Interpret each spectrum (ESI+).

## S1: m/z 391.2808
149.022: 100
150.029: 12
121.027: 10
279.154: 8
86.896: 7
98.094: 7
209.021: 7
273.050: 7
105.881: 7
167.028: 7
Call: Tentatively Dioctyl Phthalate, CCCCCCCCOC(=O)c1ccccc1C(=O)OCCCCCCCC or a related isomer (C24H38O4, [M+H]+). This scan alone may not settle the call. RT = 12.8 min.
Peaks:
  121.027 C7H5O2+
  149.022 C8H5O3+

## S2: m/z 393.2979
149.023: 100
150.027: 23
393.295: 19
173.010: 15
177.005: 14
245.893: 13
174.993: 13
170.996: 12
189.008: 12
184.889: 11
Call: Best ion formula, uncertain: C22H42NaO4+. This scan alone may not settle the call. RT = 12.8 min

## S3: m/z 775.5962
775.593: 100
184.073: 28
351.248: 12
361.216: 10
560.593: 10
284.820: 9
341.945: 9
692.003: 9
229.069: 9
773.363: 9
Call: Best ion formula, uncertain: C42H84N2O8P+. RT = 12.8 min

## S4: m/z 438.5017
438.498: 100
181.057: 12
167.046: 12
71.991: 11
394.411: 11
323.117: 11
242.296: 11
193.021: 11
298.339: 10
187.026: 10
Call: Best ion formula, uncertain: C30H64N+. This scan alone may not settle the call. RT = 13.0 min

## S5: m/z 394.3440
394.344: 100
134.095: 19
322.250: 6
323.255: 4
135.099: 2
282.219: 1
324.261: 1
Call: [M+H]+ of C28H43N; best candidate, uncertain: DODPA, CC(C)(C)CC(C)(C)c1ccc(Nc2ccc(C(C)(C)CC(C)(C)C)cc2)cc1. Class: Benzene and substituted derivatives. RT = 13.4 min.
Peaks:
  134.095 C9H12N+
  282.219 C20H28N+ (loss of C8H16)
  322.250 C23H32N+ (loss of C5H12)
  394.344 C28H44N+ (precursor)
Structure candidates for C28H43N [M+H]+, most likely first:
  DODPA, CC(C)(C)CC(C)(C)c1ccc(Nc2ccc(C(C)(C)CC(C)(C)C)cc2)cc1, p=0.57
  CCCCCC(C)(C)c1ccc(Nc2ccc(C(C)(C)CCCCC)cc2)cc1, p=0.12
  CCC(C)(C)C(C)(C)c1ccc(Nc2ccc(C(C)(C)C(C)(C)CC)cc2)cc1, p=0.04
  none of these, p=0.27

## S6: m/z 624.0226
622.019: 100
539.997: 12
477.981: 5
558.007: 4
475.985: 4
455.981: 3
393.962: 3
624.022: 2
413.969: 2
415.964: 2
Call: Reads as inorganic or metal-containing ion. This scan alone may not settle the call. RT = 13.6 min

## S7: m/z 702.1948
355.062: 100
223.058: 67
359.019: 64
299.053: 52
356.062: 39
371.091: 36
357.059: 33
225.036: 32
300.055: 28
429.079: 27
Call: Reads as siloxane background ion. This scan alone may not settle the call. RT = 13.6 min

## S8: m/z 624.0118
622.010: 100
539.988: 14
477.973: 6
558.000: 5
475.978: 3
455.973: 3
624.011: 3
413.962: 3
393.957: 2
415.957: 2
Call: Reads as inorganic or metal-containing ion. RT = 14.1 min

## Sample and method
Source: Homo sapiens
Acquired on: maXis
Method: aqueous extract, maXis
Material: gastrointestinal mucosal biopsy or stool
Data set: Human dataset
